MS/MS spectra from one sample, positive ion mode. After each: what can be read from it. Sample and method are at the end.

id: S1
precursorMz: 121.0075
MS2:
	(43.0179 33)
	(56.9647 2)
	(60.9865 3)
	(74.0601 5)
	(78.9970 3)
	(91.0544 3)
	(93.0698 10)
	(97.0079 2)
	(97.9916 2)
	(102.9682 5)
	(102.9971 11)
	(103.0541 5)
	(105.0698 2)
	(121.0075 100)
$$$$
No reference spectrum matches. Formula: undetermined. Neutral losses: H2O to 102.9971. Low-mass fragments fit 43.0179 C2H3O+. Eluted at 0.1 min. Energy setting: 30.

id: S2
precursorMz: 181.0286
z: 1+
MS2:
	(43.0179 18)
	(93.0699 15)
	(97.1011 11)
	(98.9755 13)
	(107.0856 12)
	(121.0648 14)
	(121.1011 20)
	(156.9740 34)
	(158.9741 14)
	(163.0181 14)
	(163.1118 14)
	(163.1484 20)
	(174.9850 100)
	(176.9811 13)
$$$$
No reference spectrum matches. Formula: undetermined. Low-mass fragments fit 43.0179 C2H3O+. The spectrum may be mixed. Eluted at 0.1 min. Energy setting: 30.

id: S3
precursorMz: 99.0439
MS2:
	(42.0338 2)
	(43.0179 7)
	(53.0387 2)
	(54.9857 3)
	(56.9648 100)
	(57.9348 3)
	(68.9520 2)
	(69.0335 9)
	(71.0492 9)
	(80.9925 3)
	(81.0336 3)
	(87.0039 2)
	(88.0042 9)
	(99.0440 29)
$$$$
Best ion formula, uncertain: C5H7O2+. Another ion of the same compound would help confirm this. The spectrum may be mixed. Eluted at 0.2 min. Energy setting: 30.

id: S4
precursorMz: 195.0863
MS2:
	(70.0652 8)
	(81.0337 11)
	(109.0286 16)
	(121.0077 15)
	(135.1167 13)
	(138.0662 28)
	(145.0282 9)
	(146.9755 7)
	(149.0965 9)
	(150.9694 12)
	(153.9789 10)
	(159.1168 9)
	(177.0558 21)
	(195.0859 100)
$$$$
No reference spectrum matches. Formula: undetermined. Low-mass fragments fit 149.0965 C10H13O+, 138.0662 C6H8N3O+, 70.0652 C4H8N+. Possible markers: 70.0652 (proline immonium). Eluted at 0.1 min. Energy setting: 30.

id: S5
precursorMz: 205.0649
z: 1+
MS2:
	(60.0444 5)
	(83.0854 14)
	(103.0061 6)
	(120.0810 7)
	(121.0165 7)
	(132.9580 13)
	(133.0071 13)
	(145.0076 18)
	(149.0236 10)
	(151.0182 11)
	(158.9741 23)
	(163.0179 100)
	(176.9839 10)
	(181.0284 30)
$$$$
Reads as metal adduct ion. Eluted at 0.1 min. Energy setting: 30.

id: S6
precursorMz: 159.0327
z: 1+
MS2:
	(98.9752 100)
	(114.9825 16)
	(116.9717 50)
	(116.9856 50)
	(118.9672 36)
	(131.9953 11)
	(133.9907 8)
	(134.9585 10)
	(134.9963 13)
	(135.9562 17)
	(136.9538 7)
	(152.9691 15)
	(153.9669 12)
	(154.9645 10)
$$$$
Reads as inorganic or metal-containing ion. The spectrum may be mixed. Eluted at 0.1 min. Energy setting: 30.

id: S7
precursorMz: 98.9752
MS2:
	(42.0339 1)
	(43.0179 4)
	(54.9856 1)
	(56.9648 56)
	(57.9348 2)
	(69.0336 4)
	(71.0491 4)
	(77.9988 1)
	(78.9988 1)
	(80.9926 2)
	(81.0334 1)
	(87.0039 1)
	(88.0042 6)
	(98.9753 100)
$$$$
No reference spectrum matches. Formula: undetermined. Neutral losses: C2H2O to 56.9648. Eluted at 0.1 min. Energy setting: 30.

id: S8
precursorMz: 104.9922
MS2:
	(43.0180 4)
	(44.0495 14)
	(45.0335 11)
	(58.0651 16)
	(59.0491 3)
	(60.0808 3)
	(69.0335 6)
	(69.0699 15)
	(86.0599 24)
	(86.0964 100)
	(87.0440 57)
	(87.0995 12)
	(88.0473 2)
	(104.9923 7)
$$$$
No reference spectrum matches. Formula: undetermined. Eluted at 0.2 min. Energy setting: 30.

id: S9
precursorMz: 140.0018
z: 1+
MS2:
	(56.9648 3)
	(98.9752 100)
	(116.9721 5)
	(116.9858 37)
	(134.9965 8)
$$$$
Reads as inorganic or metal-containing ion. Eluted at 0.1 min. Energy setting: 30.

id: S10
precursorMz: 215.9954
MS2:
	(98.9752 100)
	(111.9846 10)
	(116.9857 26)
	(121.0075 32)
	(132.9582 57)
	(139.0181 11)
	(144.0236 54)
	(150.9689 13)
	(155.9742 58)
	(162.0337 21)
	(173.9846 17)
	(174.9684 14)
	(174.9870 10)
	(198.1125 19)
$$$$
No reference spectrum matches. Formula: undetermined. Neutral losses: C2H4O2 to 155.9742. The spectrum may be mixed. Eluted at 0.2 min. Energy setting: 30.

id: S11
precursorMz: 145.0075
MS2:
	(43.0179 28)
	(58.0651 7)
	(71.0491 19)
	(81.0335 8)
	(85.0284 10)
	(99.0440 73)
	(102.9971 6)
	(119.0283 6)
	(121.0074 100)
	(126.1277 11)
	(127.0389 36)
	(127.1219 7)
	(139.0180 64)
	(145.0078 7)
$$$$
Reads as metal adduct ion. The spectrum may be mixed. Eluted at 0.1 min. Energy setting: 30.

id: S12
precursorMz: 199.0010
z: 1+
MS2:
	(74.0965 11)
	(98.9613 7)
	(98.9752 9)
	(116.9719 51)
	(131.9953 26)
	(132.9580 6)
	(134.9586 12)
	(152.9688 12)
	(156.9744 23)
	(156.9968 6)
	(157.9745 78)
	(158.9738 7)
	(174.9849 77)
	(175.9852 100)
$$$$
Reads as inorganic or metal-containing ion. Eluted at 0.1 min. Energy setting: 30.

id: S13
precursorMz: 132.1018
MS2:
	(43.0179 5) <C2H3O+ (C4H11NO lost)>
	(53.0386 2)
	(70.9579 7)
	(71.0492 4)
	(72.9371 14)
	(86.0964 100) <C5H12N+ (CH2O2 lost)>
	(87.0996 4)
	(90.9032 10)
	(90.9476 28)
	(113.9637 2)
	(114.9477 12)
	(132.1018 13) <C6H14NO2+ (precursor)>
$$$$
Tentatively Isoleucine, CCC(C)C(N)C(=O)O or a related isomer (C6H13NO2, [M+H]+). Class: Carboxylic acids and derivatives. Eluted at 0.1 min. Energy setting: 30.
Ranked candidates for C6H13NO2 [M+H]+: Isoleucine, CCC(C)C(N)C(=O)O (59%); Leucine, CC(C)CC(N)C(=O)O (6%); none of these (35%)

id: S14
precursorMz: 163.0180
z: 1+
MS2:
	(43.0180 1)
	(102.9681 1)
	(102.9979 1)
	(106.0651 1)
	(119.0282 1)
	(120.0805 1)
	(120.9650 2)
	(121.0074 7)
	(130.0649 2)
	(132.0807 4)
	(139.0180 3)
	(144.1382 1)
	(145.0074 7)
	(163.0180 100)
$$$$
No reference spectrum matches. Formula: undetermined. Neutral losses: H2O to 145.0074, C2H2O to 121.0074, CO2 to 119.0282, C2H4O2 to 102.9979. Low-mass fragments fit 43.0180 C2H3O+. Eluted at 0.1 min. Energy setting: 30.

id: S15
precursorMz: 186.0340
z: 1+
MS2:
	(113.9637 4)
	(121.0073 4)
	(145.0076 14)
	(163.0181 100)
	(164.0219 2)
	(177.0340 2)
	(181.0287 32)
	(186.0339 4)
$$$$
Reads as metal adduct ion. Eluted at 0.1 min. Energy setting: 30.

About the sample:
Source: Medicago sativa (alfalfa silage)
Instrument: Thermo Orbitrap Exploris 120
Study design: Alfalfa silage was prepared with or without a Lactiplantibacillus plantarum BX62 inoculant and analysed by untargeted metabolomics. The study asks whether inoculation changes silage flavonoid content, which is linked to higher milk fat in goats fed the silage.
Run details: treatment: Lactiplantibacillus plantarum BX62 inoculation; material: alfalfa silage; method: positive mode; factor: BX62 inoculation; sample source: BX62 Silage
Title: Silage-derived flavonoids reprogram rumen microbiota to improve milk fat synthesis via rumen-mammary gland axis
